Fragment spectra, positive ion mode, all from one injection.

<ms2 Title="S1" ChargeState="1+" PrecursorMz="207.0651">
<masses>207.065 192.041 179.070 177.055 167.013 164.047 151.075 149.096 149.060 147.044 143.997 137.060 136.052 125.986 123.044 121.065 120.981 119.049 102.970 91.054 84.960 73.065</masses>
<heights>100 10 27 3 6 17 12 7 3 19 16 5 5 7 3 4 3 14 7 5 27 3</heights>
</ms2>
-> Likely formula C11H10O4 ([M+H]+, ion C11H11O4+). Observed at 5.2 min.
Peak assignments: 91.054 = C7H7+ (loss of C4H4O4); 119.049 = C8H7O+ (loss of C3H4O3); 121.065 = C8H9O+ (loss of C3H2O3); 123.044 = C7H7O2+ (loss of C4H4O2); 136.052 = C8H8O2+•; 137.060 = C8H9O2+ (loss of C3H2O2); 147.044 = C9H7O2+ (loss of C2H4O2); 149.060 = C9H9O2+ (loss of C2H2O2); 151.075 = C9H11O2+ (loss of C2O2); 164.047 = C9H8O3+•; 177.055 = C10H9O3+ (loss of CH2O); 179.070 = C10H11O3+ (loss of CO); 192.041 = C10H8O4+•; 207.065 = precursor

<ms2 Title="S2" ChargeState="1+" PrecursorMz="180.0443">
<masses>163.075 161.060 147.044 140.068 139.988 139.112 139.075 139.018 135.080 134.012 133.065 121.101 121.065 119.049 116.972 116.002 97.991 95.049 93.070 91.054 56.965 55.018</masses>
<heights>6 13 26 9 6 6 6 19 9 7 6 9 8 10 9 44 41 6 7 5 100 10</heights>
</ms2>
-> Small ions: 55.018 C3H3O+. Observed at 5.2 min.

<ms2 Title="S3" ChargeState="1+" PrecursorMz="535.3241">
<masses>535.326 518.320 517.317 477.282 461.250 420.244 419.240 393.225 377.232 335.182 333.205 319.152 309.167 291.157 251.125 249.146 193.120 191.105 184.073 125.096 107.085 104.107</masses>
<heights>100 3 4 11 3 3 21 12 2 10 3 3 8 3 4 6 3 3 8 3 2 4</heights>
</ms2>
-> Small ions: 125.096 C8H13O+, 107.085 C8H11+, 104.107 C5H14NO+. Often a marker: 104.107 (choline); isomers are possible. Observed at 5.2 min.

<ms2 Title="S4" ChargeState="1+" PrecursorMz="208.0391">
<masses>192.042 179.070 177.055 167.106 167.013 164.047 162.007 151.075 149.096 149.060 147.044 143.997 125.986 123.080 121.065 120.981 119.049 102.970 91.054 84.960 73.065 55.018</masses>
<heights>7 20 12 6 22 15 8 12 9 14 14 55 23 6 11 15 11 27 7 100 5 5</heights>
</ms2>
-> Likely calcium adduct ion: CaC7H10N3O2+. Observed at 5.3 min.

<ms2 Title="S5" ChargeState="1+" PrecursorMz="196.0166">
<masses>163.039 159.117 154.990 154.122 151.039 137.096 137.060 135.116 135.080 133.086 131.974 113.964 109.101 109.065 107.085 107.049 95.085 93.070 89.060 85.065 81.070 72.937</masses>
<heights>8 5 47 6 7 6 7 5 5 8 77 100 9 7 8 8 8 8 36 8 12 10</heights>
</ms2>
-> Likely iron adduct ion: FeC6H10N3O+. Observed at 5.3 min.

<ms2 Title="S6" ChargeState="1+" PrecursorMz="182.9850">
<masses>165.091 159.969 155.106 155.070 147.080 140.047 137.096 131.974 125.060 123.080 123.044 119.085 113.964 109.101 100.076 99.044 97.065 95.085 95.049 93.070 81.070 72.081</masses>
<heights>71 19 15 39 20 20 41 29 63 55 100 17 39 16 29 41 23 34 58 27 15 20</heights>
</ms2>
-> Likely iron adduct ion: FeC5H7N2O2+. A better scan would help confirm this. Observed at 5.3 min.

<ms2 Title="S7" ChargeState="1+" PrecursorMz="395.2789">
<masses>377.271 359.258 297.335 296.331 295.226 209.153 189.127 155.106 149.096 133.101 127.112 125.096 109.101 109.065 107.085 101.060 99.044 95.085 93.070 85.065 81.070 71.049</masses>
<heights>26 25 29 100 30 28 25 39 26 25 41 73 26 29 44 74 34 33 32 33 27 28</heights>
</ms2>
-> Likely formula C23H38O5 ([M+H]+, ion C23H39O5+). A better scan would help confirm this. Observed at 5.3 min.
Peak assignments: 71.049 = C4H7O+; 81.070 = C6H9+; 85.065 = C5H9O+; 93.070 = C7H9+; 95.085 = C7H11+; 99.044 = C5H7O2+; 101.060 = C5H9O2+; 107.085 = C8H11+; 109.065 = C7H9O+; 109.101 = C8H13+; 125.096 = C8H13O+; 127.112 = C8H15O+; 133.101 = C10H13+; 149.096 = C10H13O+; 155.106 = C9H15O2+; 189.127 = C13H17O+; 209.153 = C13H21O2+ (loss of C10H18O3); 295.226 = C18H31O3+ (loss of C5H8O2); 359.258 = C23H35O3+ (loss of 2 H2O)

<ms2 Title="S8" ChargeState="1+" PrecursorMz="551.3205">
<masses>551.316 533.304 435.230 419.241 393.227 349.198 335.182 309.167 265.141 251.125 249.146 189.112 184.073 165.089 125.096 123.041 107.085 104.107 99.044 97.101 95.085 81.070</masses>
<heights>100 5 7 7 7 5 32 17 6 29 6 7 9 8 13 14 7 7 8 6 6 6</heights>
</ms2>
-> Tentative composition C28H48NaO9+. A better scan would help confirm this. Observed at 5.3 min.
Peak assignments: 81.070 = C6H9+; 95.085 = C7H11+; 97.101 = C7H13+; 99.044 = C5H7O2+; 107.085 = C8H11+; 123.041 = C5H8NaO2+; 125.096 = C8H13O+; 165.089 = C8H14NaO2+; 184.073 = C9H12O4+•; 189.112 = C9H17O4+; 249.146 = C13H22NaO3+; 251.125 = C12H20NaO4+; 265.141 = C13H22NaO4+; 309.167 = C15H26NaO5+; 335.182 = C17H28NaO5+; 349.198 = C18H30NaO5+; 393.227 = C22H33O6+ (loss of C6H15NaO3); 419.241 = C22H36NaO6+ (loss of C6H12O3); 551.316 = precursor

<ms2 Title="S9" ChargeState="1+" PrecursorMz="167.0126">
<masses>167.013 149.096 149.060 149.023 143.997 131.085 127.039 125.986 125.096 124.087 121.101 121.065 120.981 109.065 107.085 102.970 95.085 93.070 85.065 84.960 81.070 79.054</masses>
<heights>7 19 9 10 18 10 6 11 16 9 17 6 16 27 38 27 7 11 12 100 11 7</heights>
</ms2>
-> Likely calcium adduct ion: CaC5H7N2O2+. A better scan would help confirm this. Observed at 5.3 min.

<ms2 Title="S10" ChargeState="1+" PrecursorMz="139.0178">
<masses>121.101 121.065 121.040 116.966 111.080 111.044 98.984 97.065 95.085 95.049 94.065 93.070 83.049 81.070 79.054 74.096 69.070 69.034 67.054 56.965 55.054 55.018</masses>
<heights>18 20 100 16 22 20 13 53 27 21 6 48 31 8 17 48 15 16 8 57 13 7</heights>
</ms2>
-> Small ions: 55.054 C4H7+. Observed at 5.4 min.

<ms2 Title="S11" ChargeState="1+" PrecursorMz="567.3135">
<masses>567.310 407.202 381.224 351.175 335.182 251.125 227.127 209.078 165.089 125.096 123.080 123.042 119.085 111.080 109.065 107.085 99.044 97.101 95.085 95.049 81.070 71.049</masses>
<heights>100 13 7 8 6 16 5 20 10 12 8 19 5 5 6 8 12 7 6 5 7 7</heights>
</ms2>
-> Tentative composition C28H48NaO10+. Observed at 5.4 min.
Peak assignments: 71.049 = C4H7O+; 81.070 = C6H9+; 95.049 = C6H7O+; 95.085 = C7H11+; 97.101 = C7H13+; 99.044 = C5H7O2+; 107.085 = C8H11+; 109.065 = C7H9O+; 111.080 = C7H11O+; 119.085 = C9H11+; 123.042 = C5H8NaO2+; 123.080 = C8H11O+; 125.096 = C8H13O+; 165.089 = C8H14NaO2+; 209.078 = C9H14NaO4+; 227.127 = C12H19O4+; 251.125 = C12H20NaO4+; 335.182 = C17H28NaO5+; 381.224 = C19H34NaO6+ (loss of C9H14O4); 567.310 = precursor

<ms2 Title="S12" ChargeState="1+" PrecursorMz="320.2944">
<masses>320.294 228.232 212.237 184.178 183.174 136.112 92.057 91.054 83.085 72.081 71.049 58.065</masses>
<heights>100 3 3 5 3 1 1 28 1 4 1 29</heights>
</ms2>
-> Likely formula C21H38NO ([M]+, ion C21H38NO+). Class: Benzene and substituted derivatives. Observed at 5.5 min.
Peak assignments: 58.065 = C3H8N+; 72.081 = C4H10N+; 91.054 = C7H7+; 183.174 = C12H23O+ (loss of C9H15N); 212.237 = C14H30N+ (loss of C7H8O); 228.232 = C14H30NO+ (loss of C7H8); 320.294 = precursor
Possible structures for C21H38NO [M]+ (probability): benzyl-(2-hydroxydodecyl)-dimethylazanium, CCCCCCCCCCC(O)C[N+](C)(C)Cc1ccccc1 (30%); benzyl-(3-hydroxydodecyl)-dimethylazanium, CCCCCCCCCC(O)CC[N+](C)(C)Cc1ccccc1 (6%); none of these (64%)

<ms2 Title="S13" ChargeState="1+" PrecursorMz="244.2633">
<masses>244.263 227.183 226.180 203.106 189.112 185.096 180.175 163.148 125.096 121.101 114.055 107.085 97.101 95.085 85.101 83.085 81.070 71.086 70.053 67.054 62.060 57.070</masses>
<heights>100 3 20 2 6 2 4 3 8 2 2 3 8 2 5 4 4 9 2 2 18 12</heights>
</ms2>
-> Likely formula C15H33NO ([M+H]+, ion C15H34NO+). Observed at 5.5 min.
Peak assignments: 57.070 = C4H9+ (loss of C11H25NO); 62.060 = C2H8NO+ (loss of C13H26); 67.054 = C5H7+ (loss of C10H27NO); 71.086 = C5H11+ (loss of C10H23NO); 81.070 = C6H9+ (loss of C9H25NO); 83.085 = C6H11+ (loss of C9H23NO); 85.101 = C6H13+ (loss of C9H21NO); 95.085 = C7H11+ (loss of C8H23NO); 97.101 = C7H13+ (loss of C8H21NO); 244.263 = precursor
Possible structures for C15H33NO [M+H]+ (probability): 2-(tridecan-2-ylamino)ethanol, CCCCCCCCCCCC(C)NCCO (23%); none of these (77%)

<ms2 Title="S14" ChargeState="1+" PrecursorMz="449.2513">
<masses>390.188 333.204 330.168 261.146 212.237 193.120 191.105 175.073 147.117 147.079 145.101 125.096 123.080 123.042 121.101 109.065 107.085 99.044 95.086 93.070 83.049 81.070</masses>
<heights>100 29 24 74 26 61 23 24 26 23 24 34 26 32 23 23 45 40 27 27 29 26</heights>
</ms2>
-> Small ions: 147.117 C11H15+, 145.101 C11H13+, 125.096 C8H13O+, 123.080 C8H11O+, 121.101 C9H13+, 109.065 C7H9O+, 107.085 C8H11+, 99.044 C5H7O2+, 95.086 C7H11+, 93.070 C7H9+, 83.049 C5H7O+, 81.070 C6H9+. Observed at 5.5 min.

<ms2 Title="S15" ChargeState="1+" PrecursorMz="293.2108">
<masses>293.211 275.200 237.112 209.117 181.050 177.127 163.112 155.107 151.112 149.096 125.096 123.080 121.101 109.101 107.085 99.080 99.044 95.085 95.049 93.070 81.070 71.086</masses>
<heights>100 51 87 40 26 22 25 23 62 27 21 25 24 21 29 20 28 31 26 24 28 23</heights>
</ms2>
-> The ion is C18H29O3+. Observed at 5.5 min.
Peak assignments: 71.086 = C5H11+; 81.070 = C6H9+; 93.070 = C7H9+; 95.049 = C6H7O+ (loss of C12H22O2); 95.085 = C7H11+ (loss of C11H18O3); 99.044 = C5H7O2+ (loss of C13H22O); 99.080 = C6H11O+ (loss of C12H18O2); 107.085 = C8H11+ (loss of C10H18O3); 109.101 = C8H13+ (loss of C10H16O3); 121.101 = C9H13+ (loss of C9H16O3); 123.080 = C8H11O+ (loss of C10H18O2); 125.096 = C8H13O+ (loss of C10H16O2); 149.096 = C10H13O+ (loss of C8H16O2); 151.112 = C10H15O+ (loss of C8H14O2); 155.107 = C9H15O2+ (loss of C9H14O); 163.112 = C11H15O+ (loss of C7H14O2); 177.127 = C12H17O+ (loss of C6H12O2); 209.117 = C12H17O3+ (loss of C6H12); 275.200 = C18H27O2+ (loss of H2O); 293.211 = precursor

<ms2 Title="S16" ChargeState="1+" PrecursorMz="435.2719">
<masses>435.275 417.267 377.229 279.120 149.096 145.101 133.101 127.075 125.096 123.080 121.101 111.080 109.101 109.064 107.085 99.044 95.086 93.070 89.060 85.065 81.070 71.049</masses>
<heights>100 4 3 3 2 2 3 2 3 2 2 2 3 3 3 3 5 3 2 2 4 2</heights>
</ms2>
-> Tentative composition C25H39O6+. A better scan would help confirm this. Observed at 5.5 min.
Peak assignments: 71.049 = C4H7O+; 81.070 = C6H9+; 85.065 = C5H9O+; 93.070 = C7H9+; 95.086 = C7H11+; 99.044 = C5H7O2+; 107.085 = C8H11+; 109.064 = C7H9O+; 109.101 = C8H13+; 111.080 = C7H11O+; 121.101 = C9H13+; 123.080 = C8H11O+; 125.096 = C8H13O+; 127.075 = C7H11O2+; 133.101 = C10H13+; 145.101 = C11H13+; 149.096 = C10H13O+; 435.275 = precursor

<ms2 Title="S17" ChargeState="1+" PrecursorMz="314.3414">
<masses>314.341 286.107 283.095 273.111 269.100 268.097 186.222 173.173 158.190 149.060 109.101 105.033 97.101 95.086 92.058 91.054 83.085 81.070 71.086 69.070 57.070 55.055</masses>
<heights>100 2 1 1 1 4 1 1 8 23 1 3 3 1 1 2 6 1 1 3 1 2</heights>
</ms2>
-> Tentative composition C20H44NO+. A better scan would help confirm this. Observed at 5.5 min.

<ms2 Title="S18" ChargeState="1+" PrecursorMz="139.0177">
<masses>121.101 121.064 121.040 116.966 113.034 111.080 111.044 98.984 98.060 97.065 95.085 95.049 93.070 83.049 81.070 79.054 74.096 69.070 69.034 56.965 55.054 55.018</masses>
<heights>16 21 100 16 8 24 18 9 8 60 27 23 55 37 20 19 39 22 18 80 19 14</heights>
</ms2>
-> Small ions: 55.054 C4H7+. Observed at 5.6 min.

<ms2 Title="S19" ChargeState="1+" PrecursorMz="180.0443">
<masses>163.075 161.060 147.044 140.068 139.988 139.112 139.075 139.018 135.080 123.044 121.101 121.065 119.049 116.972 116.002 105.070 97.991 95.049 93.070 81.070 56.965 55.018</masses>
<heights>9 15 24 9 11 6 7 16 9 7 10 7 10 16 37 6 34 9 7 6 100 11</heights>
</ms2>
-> Small ions: 105.070 C8H9+, 55.018 C3H3O+. Observed at 5.6 min.

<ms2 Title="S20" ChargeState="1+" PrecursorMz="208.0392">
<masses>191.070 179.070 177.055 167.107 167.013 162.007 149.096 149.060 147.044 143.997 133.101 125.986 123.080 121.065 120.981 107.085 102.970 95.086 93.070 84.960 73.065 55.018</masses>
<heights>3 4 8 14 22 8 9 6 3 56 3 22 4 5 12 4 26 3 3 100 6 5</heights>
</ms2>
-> Likely inorganic or metal-containing ion. A better scan would help confirm this. Observed at 5.6 min.

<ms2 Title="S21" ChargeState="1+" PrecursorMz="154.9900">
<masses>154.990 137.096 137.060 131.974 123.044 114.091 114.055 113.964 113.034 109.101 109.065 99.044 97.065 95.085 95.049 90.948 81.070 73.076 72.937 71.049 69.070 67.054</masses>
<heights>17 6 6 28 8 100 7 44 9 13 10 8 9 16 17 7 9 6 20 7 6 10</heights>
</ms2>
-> Likely iron adduct ion: FeC4H7N2O+. A better scan would help confirm this. Observed at 5.6 min.

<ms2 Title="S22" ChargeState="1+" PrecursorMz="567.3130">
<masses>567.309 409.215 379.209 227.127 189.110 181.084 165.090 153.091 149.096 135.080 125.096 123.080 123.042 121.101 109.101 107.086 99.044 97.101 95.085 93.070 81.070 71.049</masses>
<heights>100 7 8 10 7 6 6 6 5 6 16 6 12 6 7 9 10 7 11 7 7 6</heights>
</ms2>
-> Small ions: 149.096 C10H13O+, 135.080 C9H11O+, 125.096 C8H13O+, 123.080 C8H11O+, 121.101 C9H13+, 109.101 C8H13+, 107.086 C8H11+, 99.044 C5H7O2+, 97.101 C7H13+, 95.085 C7H11+, 93.070 C7H9+, 81.070 C6H9+, 71.049 C4H7O+. Observed at 5.7 min.

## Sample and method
Source given for the study: built environment
Acquired on: Q Exactive
Study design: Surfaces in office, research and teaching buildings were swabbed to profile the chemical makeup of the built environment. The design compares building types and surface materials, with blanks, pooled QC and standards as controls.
Sample metadata: extract: 50% ethanol; surface location: floor_lab; method: C18 positive ESI Q Exactive Plus; material: cloth surface swab; setting: research building
Data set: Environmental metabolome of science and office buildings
Tags: built environment
Accession: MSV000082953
